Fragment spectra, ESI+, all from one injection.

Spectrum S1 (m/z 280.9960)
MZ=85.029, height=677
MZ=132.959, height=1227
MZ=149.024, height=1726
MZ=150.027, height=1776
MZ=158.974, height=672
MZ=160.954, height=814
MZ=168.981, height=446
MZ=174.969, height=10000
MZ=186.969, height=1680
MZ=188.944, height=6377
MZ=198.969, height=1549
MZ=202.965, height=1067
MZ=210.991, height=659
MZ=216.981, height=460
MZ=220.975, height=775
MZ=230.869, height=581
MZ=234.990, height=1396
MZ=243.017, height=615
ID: Likely inorganic or metal-containing ion. Estimated probability 0.80. Eluted at 0.1 min.

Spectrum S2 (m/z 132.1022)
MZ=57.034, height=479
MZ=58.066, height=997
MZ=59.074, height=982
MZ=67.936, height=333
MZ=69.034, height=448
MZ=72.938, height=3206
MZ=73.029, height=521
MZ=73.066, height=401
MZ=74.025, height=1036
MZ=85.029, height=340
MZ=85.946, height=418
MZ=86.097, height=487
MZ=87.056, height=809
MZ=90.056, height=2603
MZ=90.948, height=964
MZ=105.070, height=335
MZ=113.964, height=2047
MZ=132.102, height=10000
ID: Likely formula C6H13NO2 ([M+H]+, ion C6H14NO2+). Eluted at 0.2 min.

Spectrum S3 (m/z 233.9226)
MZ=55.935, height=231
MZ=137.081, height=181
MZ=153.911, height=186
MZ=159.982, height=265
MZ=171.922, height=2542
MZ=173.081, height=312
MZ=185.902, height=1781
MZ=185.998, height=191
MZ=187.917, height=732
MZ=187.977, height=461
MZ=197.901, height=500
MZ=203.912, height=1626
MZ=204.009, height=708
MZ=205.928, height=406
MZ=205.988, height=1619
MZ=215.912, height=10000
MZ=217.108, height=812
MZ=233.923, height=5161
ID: Ion formula probably C6H5BrNO2S+. Estimated probability 0.59. Eluted at 0.4 min.
Peaks:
233.923 = C6H5BrNO2S+ precursor
215.912 = C6H3BrNOS+ (H2O lost)
205.928 = C5H5BrNOS+ (CO lost)
203.912 = C5H3BrNOS+ (CH2O lost)
187.917 = C5H3BrNS+ (CH2O2 lost)
Chance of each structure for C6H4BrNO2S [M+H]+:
5-bromo-2-sulfanylidene-1H-pyridine-3-carboxylic acid, O=C(O)c1cc(Br)c[nH]c1=S: 0.14
none of these: 0.86

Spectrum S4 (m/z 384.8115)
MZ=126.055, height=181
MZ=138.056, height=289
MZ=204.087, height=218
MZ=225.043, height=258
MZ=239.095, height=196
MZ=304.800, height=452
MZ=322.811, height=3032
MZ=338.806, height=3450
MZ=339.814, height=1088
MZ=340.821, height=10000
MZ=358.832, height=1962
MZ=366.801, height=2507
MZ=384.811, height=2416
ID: Likely inorganic or metal-containing ion. Estimated probability 0.65. Eluted at 0.4 min.

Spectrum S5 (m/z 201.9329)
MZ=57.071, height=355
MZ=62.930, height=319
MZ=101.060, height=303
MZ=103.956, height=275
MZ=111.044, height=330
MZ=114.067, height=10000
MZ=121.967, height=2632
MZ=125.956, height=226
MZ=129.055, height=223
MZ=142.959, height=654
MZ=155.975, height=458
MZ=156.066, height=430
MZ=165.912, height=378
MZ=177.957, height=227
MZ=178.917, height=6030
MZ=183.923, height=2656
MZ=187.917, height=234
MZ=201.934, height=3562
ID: Losses from the precursor: H2O to 183.923, HPO3 to 121.967. Eluted at 0.4 min.

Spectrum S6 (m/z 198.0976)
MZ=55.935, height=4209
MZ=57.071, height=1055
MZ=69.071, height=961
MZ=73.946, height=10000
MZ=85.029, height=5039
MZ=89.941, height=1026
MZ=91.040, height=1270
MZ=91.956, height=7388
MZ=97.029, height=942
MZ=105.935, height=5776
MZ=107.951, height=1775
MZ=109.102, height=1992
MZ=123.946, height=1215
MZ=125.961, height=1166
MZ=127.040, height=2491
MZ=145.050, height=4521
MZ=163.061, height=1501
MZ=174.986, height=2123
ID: Likely formula C6H12O6 ([M+NH4]+, ion C6H16NO6+). Some main peaks are unassigned, so the spectrum may be mixed. Eluted at 0.4 min.

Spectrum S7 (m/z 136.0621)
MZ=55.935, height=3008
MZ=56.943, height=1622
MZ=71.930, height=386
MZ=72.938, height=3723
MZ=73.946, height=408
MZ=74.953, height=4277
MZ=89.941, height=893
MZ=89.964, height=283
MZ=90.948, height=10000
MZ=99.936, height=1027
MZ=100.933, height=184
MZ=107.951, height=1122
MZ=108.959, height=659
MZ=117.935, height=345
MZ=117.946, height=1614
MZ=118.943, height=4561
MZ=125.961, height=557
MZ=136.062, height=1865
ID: Ion formula probably C5H6N5+. Some main peaks are unassigned, so the spectrum may be mixed. Eluted at 0.7 min.

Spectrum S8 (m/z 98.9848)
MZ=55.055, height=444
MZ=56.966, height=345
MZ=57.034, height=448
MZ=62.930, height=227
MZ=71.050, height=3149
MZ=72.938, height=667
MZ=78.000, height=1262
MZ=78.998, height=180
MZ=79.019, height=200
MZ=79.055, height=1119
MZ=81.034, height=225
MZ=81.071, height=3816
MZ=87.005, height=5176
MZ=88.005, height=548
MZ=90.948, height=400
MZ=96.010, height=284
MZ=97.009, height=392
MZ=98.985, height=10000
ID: No annotation. Eluted at 0.9 min.

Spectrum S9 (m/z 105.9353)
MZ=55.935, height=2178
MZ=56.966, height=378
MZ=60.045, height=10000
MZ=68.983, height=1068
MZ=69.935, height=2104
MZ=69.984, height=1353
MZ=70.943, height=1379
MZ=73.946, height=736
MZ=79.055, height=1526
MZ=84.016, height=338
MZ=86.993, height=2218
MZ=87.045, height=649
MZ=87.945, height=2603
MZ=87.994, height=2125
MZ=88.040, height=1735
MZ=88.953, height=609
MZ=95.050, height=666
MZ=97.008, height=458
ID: Unassigned. Eluted at 1.4 min.

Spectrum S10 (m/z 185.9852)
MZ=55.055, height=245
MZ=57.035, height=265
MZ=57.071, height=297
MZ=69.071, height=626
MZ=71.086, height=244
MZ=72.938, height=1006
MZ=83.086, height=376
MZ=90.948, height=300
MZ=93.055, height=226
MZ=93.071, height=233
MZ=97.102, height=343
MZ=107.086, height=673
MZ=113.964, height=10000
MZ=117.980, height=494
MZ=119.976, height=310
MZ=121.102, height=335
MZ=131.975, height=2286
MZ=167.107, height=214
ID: Likely iron adduct ion: FeC5H8NO3+. Estimated probability 0.67. Eluted at 1.5 min.

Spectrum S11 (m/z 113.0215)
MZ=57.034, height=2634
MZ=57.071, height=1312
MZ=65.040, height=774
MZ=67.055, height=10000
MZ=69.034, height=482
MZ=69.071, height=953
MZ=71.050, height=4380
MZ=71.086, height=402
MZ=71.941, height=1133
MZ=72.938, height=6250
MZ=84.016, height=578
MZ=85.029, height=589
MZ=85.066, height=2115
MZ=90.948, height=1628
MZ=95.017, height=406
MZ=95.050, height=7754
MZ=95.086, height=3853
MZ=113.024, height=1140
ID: Likely formula C5H4O3 ([M+H]+, ion C5H5O3+). Some main peaks are unassigned, so the spectrum may be mixed. Eluted at 1.5 min.

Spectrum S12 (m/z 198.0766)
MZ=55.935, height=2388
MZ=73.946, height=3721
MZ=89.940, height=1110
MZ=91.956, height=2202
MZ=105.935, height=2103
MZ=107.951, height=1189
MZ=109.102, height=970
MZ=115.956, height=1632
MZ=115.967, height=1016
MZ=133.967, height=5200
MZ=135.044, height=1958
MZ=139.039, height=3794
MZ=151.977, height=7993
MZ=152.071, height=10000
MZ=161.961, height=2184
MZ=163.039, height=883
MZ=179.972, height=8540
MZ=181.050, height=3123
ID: Composition C9H12NO4+; not identified further. This scan alone may not settle the call. Some main peaks are unassigned, so the spectrum may be mixed. Eluted at 1.5 min.

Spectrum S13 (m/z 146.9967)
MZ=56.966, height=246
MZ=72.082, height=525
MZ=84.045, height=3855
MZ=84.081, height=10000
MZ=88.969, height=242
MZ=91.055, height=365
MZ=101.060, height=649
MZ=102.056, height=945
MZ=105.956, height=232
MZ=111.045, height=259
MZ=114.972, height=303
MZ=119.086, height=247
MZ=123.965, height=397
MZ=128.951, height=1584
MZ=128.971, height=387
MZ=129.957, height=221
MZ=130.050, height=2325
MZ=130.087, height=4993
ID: No confident match or formula. Eluted at 1.5 min.

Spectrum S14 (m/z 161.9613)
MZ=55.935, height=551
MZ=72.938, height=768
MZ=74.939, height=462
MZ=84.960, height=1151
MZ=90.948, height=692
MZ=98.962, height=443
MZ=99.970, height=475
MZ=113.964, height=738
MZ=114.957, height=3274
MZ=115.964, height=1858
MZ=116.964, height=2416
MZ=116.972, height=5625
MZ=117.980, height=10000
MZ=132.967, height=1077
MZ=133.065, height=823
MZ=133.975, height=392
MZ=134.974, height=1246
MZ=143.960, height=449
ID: Likely inorganic or metal-containing ion. Estimated probability 0.80. Eluted at 1.5 min.

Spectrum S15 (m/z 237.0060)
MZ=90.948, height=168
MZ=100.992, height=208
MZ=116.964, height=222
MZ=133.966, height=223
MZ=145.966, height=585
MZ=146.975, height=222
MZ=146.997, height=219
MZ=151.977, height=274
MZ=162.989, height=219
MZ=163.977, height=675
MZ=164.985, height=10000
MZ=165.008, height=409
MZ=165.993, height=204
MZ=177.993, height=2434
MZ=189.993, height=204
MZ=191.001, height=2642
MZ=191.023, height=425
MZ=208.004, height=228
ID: Candidate ion formulas, none certain: C9H6N2O4P+ (score 0.14, explains 73%). Losses from the precursor: CH2O2 to 191.001. Eluted at 1.6 min.

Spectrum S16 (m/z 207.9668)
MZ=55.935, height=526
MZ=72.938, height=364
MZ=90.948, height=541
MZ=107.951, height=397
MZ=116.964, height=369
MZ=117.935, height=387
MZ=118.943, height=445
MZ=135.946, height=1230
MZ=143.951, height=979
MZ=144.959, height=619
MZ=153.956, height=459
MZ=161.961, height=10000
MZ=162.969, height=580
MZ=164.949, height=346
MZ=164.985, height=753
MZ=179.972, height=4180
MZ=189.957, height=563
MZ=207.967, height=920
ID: Likely inorganic or metal-containing ion. Estimated probability 0.80. Eluted at 1.7 min.

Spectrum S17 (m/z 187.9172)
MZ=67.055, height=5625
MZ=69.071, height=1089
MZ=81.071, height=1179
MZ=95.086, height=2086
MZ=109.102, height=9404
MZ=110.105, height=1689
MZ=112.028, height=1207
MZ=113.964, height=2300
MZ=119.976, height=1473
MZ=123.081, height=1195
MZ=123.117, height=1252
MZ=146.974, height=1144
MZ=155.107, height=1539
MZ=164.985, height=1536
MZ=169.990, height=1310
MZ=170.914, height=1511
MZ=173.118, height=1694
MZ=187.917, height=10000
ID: No annotation. Eluted at 4.9 min.

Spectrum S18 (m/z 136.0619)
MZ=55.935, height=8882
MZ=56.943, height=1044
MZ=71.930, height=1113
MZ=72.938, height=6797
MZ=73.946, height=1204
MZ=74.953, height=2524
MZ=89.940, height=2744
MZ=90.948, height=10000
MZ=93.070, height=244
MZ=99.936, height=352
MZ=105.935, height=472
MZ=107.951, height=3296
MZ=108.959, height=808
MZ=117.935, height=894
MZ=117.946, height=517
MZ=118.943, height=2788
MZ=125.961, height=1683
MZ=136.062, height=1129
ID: Ion formula probably C5H6N5+. Some main peaks are unassigned, so the spectrum may be mixed. Eluted at 5.1 min.

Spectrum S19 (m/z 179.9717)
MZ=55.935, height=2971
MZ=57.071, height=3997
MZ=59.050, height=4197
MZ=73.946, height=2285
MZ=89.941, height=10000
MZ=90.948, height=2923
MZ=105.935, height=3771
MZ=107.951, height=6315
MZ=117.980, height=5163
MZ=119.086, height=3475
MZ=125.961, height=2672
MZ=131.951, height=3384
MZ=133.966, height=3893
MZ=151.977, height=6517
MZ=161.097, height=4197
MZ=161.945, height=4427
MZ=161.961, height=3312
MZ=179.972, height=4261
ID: Likely inorganic or metal-containing ion. Estimated probability 0.80. Eluted at 5.9 min.

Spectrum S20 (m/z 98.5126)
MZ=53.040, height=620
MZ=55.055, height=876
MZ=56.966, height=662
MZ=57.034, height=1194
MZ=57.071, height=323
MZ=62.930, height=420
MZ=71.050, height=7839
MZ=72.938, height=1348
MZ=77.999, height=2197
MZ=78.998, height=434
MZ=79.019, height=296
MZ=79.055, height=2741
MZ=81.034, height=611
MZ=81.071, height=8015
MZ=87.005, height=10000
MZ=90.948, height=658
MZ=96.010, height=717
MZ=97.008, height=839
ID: Unassigned. Eluted at 5.9 min.

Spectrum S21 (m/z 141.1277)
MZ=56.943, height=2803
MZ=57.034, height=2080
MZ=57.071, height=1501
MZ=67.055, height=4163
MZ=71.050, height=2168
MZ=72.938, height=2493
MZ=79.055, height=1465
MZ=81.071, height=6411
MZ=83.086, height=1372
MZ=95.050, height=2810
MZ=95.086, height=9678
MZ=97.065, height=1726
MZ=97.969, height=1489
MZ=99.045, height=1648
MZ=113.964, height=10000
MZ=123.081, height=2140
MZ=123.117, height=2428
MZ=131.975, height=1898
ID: Likely formula C9H16O ([M+H]+, ion C9H17O+). Estimated probability 0.98. Eluted at 6.5 min.
Peaks:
123.117 = C9H15+ (H2O lost)
97.065 = C6H9O+ (C3H8 lost)
95.086 = C7H11+ (C2H6O lost)
83.086 = C6H11+ (C3H6O lost)
81.071 = C6H9+ (C3H8O lost)
79.055 = C6H7+ (C3H10O lost)
71.050 = C4H7O+ (C5H10 lost)
67.055 = C5H7+ (C4H10O lost)
57.071 = C4H9+ (C5H8O lost)
57.034 = C3H5O+ (C6H12 lost)

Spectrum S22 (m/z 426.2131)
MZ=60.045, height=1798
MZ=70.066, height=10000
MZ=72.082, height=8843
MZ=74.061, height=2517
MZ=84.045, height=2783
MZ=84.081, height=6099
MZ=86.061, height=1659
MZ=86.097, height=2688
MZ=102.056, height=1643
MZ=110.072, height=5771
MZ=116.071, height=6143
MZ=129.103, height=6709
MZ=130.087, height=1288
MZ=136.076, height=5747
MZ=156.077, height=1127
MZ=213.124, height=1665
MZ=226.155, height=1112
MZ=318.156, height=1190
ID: Fragments with one fitting formula: 156.077 C6H10N3O2+, 116.071 C5H10NO2+, 110.072 C5H8N3+, 102.056 C4H8NO2+, 86.097 C5H12N+, 86.061 C4H8NO+, 84.081 C5H10N+, 84.045 C4H6NO+, 74.061 C3H8NO+, 72.082 C4H10N+, 70.066 C4H8N+, 60.045 C2H6NO+. Often a marker: 110.072 (histidine immonium), 86.097 (leucine or isoleucine immonium), 84.081 (lysine or pipecolate immonium); isomers are possible. Eluted at 6.7 min.

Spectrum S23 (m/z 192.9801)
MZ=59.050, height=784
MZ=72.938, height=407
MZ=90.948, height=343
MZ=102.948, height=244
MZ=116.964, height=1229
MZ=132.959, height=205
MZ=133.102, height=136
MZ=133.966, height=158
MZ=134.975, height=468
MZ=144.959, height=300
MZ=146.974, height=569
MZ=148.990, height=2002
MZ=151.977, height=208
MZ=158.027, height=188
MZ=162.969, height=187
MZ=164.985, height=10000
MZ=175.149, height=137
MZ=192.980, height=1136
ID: Likely inorganic or metal-containing ion. Estimated probability 0.80. Eluted at 6.7 min.

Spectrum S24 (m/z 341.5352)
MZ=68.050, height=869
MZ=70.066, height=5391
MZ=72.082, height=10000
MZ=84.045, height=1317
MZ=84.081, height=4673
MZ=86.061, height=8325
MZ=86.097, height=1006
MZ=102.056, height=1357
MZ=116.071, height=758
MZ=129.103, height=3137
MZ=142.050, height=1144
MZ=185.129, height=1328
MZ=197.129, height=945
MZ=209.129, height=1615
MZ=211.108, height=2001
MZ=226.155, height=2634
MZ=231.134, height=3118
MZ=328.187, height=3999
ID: Fragments with one fitting formula: 116.071 C5H10NO2+, 102.056 C4H8NO2+, 86.097 C5H12N+, 86.061 C4H8NO+, 84.081 C5H10N+, 84.045 C4H6NO+, 72.082 C4H10N+, 70.066 C4H8N+, 68.050 C4H6N+. Often a marker: 84.081 (lysine or pipecolate immonium), 70.066 (proline immonium); isomers are possible. Eluted at 6.8 min.

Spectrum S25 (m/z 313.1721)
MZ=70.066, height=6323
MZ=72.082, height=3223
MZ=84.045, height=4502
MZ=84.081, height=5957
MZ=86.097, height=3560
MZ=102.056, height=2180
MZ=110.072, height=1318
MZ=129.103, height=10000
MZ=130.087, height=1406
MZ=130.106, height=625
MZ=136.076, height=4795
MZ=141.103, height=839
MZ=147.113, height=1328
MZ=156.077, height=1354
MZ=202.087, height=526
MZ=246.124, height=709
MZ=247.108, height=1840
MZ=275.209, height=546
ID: Fragments with one fitting formula: 147.113 C6H15N2O2+, 110.072 C5H8N3+, 102.056 C4H8NO2+, 86.097 C5H12N+, 84.081 C5H10N+, 84.045 C4H6NO+, 72.082 C4H10N+, 70.066 C4H8N+. Often a marker: 86.097 (leucine or isoleucine immonium), 84.081 (lysine or pipecolate immonium), 84.045 (glutamate or glutamine fragment); isomers are possible. Eluted at 6.8 min.

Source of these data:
Source: Mus musculus
MS platform: Q-Exactive
Study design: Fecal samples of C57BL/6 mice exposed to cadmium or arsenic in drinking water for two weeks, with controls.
Preparation in this study: Fecal samples; nanoLC (EASY nLC-1000) with C18 pre-column and 15 cm self-packed column, 0.1% formic acid/80% acetonitrile gradient; Q-Exactive, data-dependent Top 10, HCD NCE 30.
Method: nanoLC Q-Exactive positive DDA
Material: feces
Strain: C57BL/6
Time: 2 weeks exposure
Medium: drinking water
Title: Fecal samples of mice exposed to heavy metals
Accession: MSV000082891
